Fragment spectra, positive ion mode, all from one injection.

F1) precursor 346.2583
strong (>30%): 69.070 [C5H9+] 81.070 [C6H9+] 95.086 [C7H11+] 109.101 [C8H13+] 121.101 [C9H13+] 123.117 [C9H15+] 135.117 [C10H15+] 149.133 [C11H17+] 161.133 [C12H17+] 193.122 255.211 293.283 329.247
medium (5-30%): 93.070 [C7H9+]
Annotation?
Likely formula C18H32O5 ([M+NH4]+, ion C18H36NO5+). A better scan would help confirm this. RT 238 s.

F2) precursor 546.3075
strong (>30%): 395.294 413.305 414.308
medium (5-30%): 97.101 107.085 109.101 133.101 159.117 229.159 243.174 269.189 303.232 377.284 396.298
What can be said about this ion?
Best ion formula, uncertain: C27H48NO8S+. RT 254 s.

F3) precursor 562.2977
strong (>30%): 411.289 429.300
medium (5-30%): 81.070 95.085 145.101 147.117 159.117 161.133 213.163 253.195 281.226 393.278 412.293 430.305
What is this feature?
By mass alone: 161.133 C12H17+, 159.117 C12H15+, 147.117 C11H15+, 145.101 C11H13+, 95.085 C7H11+, 81.070 C6H9+. Ranked ion formulas (unconfirmed): C30H44NO9+ (score 0.08, explains 96%). RT 245 s.

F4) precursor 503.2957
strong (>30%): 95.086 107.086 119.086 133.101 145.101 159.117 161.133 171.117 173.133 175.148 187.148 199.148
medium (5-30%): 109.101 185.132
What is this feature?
By mass alone: 173.133 C13H17+, 171.117 C13H15+, 161.133 C12H17+, 159.117 C12H15+, 145.101 C11H13+, 133.101 C10H13+, 119.086 C9H11+, 109.101 C8H13+, 107.086 C8H11+, 95.086 C7H11+. Ranked ion formulas (unconfirmed): C24H43N2O9+ (score 0.16, explains 100%). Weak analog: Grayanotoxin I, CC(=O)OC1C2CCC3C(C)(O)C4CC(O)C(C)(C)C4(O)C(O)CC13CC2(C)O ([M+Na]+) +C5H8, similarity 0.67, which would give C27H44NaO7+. RT 245 s.

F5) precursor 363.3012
strong (>30%): 57.070 [C4H9+] 72.081 [C4H10N+] 346.273 [C22H36NO2+] 363.300 [C22H39N2O2+ precursor]
medium (5-30%): 69.070 [C5H9+] 70.065 [C4H8N+] 119.086 [C9H11+] 149.023 151.076 [C9H11O2+] 163.076 [C10H11O2+] 167.070 275.200 [C18H27O2+] 292.227 [C18H30NO2+] 347.278
What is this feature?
Likely formula C22H38N2O2 ([M+H]+, ion C22H39N2O2+). RT 252 s.

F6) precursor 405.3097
strong (>30%): 405.309 [C22H42N2NaO3+ precursor]
medium (5-30%): 81.070 [C6H9+] 93.070 [C7H9+] 95.086 [C7H11+] 109.101 [C8H13+] 119.086 [C9H11+] 121.101 [C9H13+] 135.080 [C9H11O+] 189.112 351.233 352.235 369.244 387.253
weak (<5%): 111.081 [C7H11O+]
Annotation?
Likely formula C22H42N2O3 ([M+Na]+, ion C22H42N2NaO3+). This ion alone may not settle the call. RT 240 s.

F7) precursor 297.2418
strong (>30%): 67.055 [C5H7+] 81.070 [C6H9+] 95.086 [C7H11+] 109.101 [C8H13+]
medium (5-30%): 69.070 [C5H9+] 83.086 [C6H11+] 93.070 [C7H9+] 97.101 [C7H13+] 107.086 [C8H11+] 121.101 [C9H13+] 123.117 [C9H15+] 135.117 [C10H15+] 147.117 [C11H15+] 161.133 [C12H17+]
What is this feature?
A weak lead: FA 18:1;O2, C18H34O4, [M+H-H2O]+. RT 252 s.

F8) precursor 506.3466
strong (>30%): 95.085 [C7H11+] 119.086 [C9H11+] 145.101 [C11H13+] 147.117 [C11H15+] 159.117 [C12H15+] 161.133 [C12H17+] 173.132 [C13H17+] 175.148 [C13H19+] 187.148 [C14H19+] 191.143 [C13H19O+] 357.279 [C24H37O2+] 407.294 [C28H39O2+] 425.305 [C28H41O3+] 489.321 [C29H45O6+]
Identity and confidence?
Best ion formula, uncertain: C29H48NO6+. This ion alone may not settle the call. RT 256 s.

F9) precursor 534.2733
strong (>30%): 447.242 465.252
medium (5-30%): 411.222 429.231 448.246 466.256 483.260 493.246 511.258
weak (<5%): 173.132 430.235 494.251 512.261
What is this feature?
Ranked ion formulas (unconfirmed): C25H44NO9S+ (score 0.26, explains 86%). RT 244 s.

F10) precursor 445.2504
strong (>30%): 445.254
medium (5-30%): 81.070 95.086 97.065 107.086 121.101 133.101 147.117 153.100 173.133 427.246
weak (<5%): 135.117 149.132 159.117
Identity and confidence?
By mass alone: 173.133 C13H17+, 159.117 C12H15+, 149.132 C11H17+, 147.117 C11H15+, 135.117 C10H15+, 133.101 C10H13+, 121.101 C9H13+, 107.086 C8H11+, 95.086 C7H11+, 81.070 C6H9+. RT 253 s.

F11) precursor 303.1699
strong (>30%): 243.149 [C15H19N2O+] 303.169 [C17H23N2O3+ precursor]
medium (5-30%): 124.076 [C7H10NO+] 148.076 [C9H10NO+] 166.086 [C9H12NO2+] 180.102 [C10H14NO2+] 230.141 244.152 285.160 [C17H21N2O2+]
weak (<5%): 134.096 215.118 267.148 284.146 287.138 [C16H19N2O3+]
What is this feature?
Tentatively CCC1=C(C)C(=O)NC1=Cc1[nH]c(C)c(CCC(=O)O)c1C or a related isomer (C17H22N2O3, [M+H]+). RT 236 s.
Chance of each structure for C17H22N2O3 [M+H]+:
  CCC1=C(C)C(=O)NC1=Cc1[nH]c(C)c(CCC(=O)O)c1C, p=0.29
  CCC1=C(CC)C(=Cc2[nH]cc(CCC(=O)O)c2C)NC1=O, p=0.05
  CCC1=C(C)C(=O)NC1=Cc1cc(C)c(CCCC(=O)O)[nH]1, p=0.04
  none of these, p=0.62

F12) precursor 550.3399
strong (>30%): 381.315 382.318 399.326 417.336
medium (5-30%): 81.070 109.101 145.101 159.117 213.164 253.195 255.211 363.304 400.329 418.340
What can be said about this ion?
Likely formula C27H48O8S ([M+NH4]+, ion C27H52NO8S+). RT 230 s.

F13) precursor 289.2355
strong (>30%): 69.070 [C5H9+] 81.070 [C6H9+] 83.086 [C6H11+] 93.070 [C7H9+] 95.086 [C7H11+] 97.101 [C7H13+] 109.101 [C8H13+] 111.117 [C8H15+] 121.101 [C9H13+] 135.117 [C10H15+] 161.133 217.195 [C16H25+] 235.206 [C16H27O+] 253.216 [C16H29O2+]
What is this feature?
Likely formula C16H32O4 ([M+H]+, ion C16H33O4+). Class: Fatty Acyls. RT 236 s.
Chance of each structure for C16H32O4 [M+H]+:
  10,16-dihydroxyhexadecanoic acid, O=C(O)CCCCCCCCC(O)CCCCCCO, p=0.13
  9,16-dihydroxy-palmitic acid, O=C(O)CCCCCCCC(O)CCCCCCCO, p=0.05
  11,16-dihydroxyhexadecanoic acid, O=C(O)CCCCCCCCCC(O)CCCCCO, p=0.03
  none of these, p=0.79

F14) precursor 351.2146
strong (>30%): 351.214 [C18H32NaO5+ precursor]
medium (5-30%): 333.203 [C18H30NaO4+] 334.206
weak (<5%): 67.055 [C5H7+] 69.070 [C5H9+] 81.070 [C6H9+] 84.081 90.977 95.086 [C7H11+] 109.101 [C8H13+] 149.133 [C11H17+] 179.033 222.150 287.197 [C17H28NaO2+]
Annotation?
Best ion formula, uncertain: C18H32NaO5+. RT 246 s.
Chance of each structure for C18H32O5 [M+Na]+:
  CCCCCC1CCCCCC(O)CC(O)C(O)C=CC(=O)O1, p=0.10
  none of these, p=0.90

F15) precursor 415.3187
strong (>30%): 118.086
medium (5-30%): 81.070 [C6H9+] 95.085 [C7H11+] 99.081 [C6H11O+] 107.085 [C8H11+] 109.101 [C8H13+] 145.101 [C11H13+] 147.117 [C11H15+] 159.117 [C12H15+] 161.132 [C12H17+] 289.216 [C19H29O2+] 355.263 [C24H35O2+] 373.274 [C24H37O3+] 397.312 [C27H41O2+]
What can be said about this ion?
Ion formula C27H43O3+; adduct and structure open. RT 248 s.

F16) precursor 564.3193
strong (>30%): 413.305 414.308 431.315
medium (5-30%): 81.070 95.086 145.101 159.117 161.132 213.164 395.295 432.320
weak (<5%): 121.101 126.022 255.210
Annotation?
Likely formula C27H46O9S ([M+NH4]+, ion C27H50NO9S+). RT 231 s.

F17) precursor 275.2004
strong (>30%): 81.070 [C6H9+] 91.054 [C7H7+] 105.070 [C8H9+] 119.085 [C9H11+] 133.101 [C10H13+] 163.148 [C12H19+] 181.158 [C12H21O+] 259.173 275.200 [C18H27O2+ precursor]
medium (5-30%): 67.055 [C5H7+] 95.086 [C7H11+] 107.049 [C7H7O+] 131.086 [C10H11+] 147.117 [C11H15+]
What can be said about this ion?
Ion formula C18H27O2+; adduct and structure open. RT 247 s.

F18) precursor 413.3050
strong (>30%): 118.086 395.293 [C27H39O2+] 413.306 [C27H41O3+ precursor]
medium (5-30%): 81.070 [C6H9+] 95.085 [C7H11+] 97.101 [C7H13+] 107.085 [C8H11+] 109.101 [C8H13+] 133.101 [C10H13+] 145.101 [C11H13+] 147.117 [C11H15+] 159.117 [C12H15+] 161.133 [C12H17+] 303.232 [C20H31O2+]
Annotation?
Ion formula C27H41O3+; adduct and structure open. Class: Steroids and steroid derivatives. RT 254 s.
Chance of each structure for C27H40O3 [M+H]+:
  Calcipotriol, C=C1C(=CC=C2CCCC3(C)C2CCC3C(C)C=CC(O)C2CC2)CC(O)CC1O, p=0.10
  none of these, p=0.90

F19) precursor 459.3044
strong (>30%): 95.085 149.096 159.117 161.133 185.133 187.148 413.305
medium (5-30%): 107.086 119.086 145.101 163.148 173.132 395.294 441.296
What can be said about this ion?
By mass alone: 173.132 C13H17+, 163.148 C12H19+, 161.133 C12H17+, 159.117 C12H15+, 145.101 C11H13+, 119.086 C9H11+, 107.086 C8H11+, 95.085 C7H11+. RT 239 s.

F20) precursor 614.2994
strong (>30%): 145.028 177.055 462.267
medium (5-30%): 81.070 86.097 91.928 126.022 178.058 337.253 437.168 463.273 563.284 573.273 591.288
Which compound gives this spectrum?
By mass alone: 86.097 C5H12N+, 81.070 C6H9+. RT 242 s.

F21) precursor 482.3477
strong (>30%): 75.027 411.290 [C27H39O3+] 429.300 [C27H41O4+] 430.304
medium (5-30%): 95.086 [C7H11+] 107.086 [C8H11+] 119.086 [C9H11+] 145.101 [C11H13+] 147.117 [C11H15+] 159.117 [C12H15+] 161.133 [C12H17+] 187.148 [C14H19+] 213.164 [C16H21+] 428.296
Identity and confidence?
Likely formula C27H44O6 ([M+NH4]+, ion C27H48NO6+). RT 246 s.

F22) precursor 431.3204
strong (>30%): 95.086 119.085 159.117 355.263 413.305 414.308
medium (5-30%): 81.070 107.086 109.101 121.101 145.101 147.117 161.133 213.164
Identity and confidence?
By mass alone: 161.133 C12H17+, 159.117 C12H15+, 147.117 C11H15+, 145.101 C11H13+, 121.101 C9H13+, 119.085 C9H11+, 109.101 C8H13+, 107.086 C8H11+, 95.086 C7H11+, 81.070 C6H9+. RT 232 s.

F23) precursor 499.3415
strong (>30%): 499.344 [C31H47O5+ precursor]
medium (5-30%): 118.086 275.200 [C18H27O2+]
weak (<5%): 81.070 [C6H9+] 93.070 [C7H9+] 95.086 [C7H11+] 105.070 [C8H9+] 107.085 [C8H11+] 109.101 [C8H13+] 140.069 145.101 [C11H13+] 157.101 [C12H13+] 162.055 355.264 [C24H35O2+]
Annotation?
Best ion formula, uncertain: C31H47O5+. RT 253 s.

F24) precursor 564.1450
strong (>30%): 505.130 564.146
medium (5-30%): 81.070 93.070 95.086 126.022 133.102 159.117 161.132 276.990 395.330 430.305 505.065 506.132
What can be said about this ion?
By mass alone: 161.132 C12H17+, 159.117 C12H15+, 133.102 C10H13+, 95.086 C7H11+, 93.070 C7H9+, 81.070 C6H9+. RT 249 s.

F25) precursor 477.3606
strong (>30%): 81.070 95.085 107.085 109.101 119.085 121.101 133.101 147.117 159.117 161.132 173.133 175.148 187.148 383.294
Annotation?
By mass alone: 173.133 C13H17+, 161.132 C12H17+, 159.117 C12H15+, 147.117 C11H15+, 133.101 C10H13+, 121.101 C9H13+, 119.085 C9H11+, 109.101 C8H13+, 107.085 C8H11+, 95.085 C7H11+, 81.070 C6H9+. Ranked ion formulas (unconfirmed): C26H53O5S+ (score 0.47, explains 95%); C28H50N2O2P+ (score 0.10, explains 96%). RT 253 s.

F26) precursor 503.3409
strong (>30%): 95.086 [C7H11+] 107.086 [C8H11+] 109.101 [C8H13+] 119.086 [C9H11+] 121.101 [C9H13+] 133.101 [C10H13+] 145.101 [C11H13+] 147.117 [C11H15+] 157.101 [C12H13+] 159.117 [C12H15+] 173.132 [C13H17+] 175.148 [C13H19+] 187.148 [C14H19+] 221.154 [C14H21O2+]
What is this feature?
Tentatively ilexgeninA, CC1CCC2(C(=O)O)CCC3(C)C(=CCC4C5(C)CCC(O)C(C)(C(=O)O)C5CCC43C)C2C1(C)O or a related isomer (C30H46O6, [M+H]+). Class: Prenol lipids. RT 240 s.

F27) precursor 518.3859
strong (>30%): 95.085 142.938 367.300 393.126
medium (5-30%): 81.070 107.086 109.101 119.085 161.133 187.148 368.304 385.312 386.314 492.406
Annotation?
By mass alone: 161.133 C12H17+, 119.085 C9H11+, 109.101 C8H13+, 107.086 C8H11+, 95.085 C7H11+, 81.070 C6H9+. RT 255 s.

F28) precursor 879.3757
strong (>30%): 177.055 [C10H9O3+]
medium (5-30%): 72.081 [C4H10N+] 145.028 [C9H5O2+] 178.058 265.154 [C14H21N2O3+] 291.134 [C15H19N2O4+] 308.068 [C16H10N3O4+] 325.108 351.086 422.160 [C24H24NO6+] 439.186 [C24H27N2O6+] 703.336
weak (<5%): 86.097 307.096
Identity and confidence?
Likely formula C48H54N4O12 ([M+H]+, ion C48H55N4O12+). RT 230 s.

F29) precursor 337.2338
strong (>30%): 319.224 [C18H32NaO3+] 337.235 [C18H34NaO4+ precursor]
medium (5-30%): 320.229
weak (<5%): 81.070 95.085 [C7H11+] 107.085 [C8H11+] 109.101 [C8H13+] 119.085 121.101 133.101 [C10H13+] 247.134 256.140 265.145 295.165
Best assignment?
Best ion formula, uncertain: C18H34NaO4+. RT 252 s.

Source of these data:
Species: Mus musculus
Instrument: Q Exactive
Preparation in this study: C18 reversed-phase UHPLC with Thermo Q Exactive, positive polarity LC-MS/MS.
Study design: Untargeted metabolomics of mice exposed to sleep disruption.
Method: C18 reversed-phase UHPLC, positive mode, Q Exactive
Strain: C57BL/6N
Treatment: sleep disruption (group not specified)
Project: ONR MouseStudy
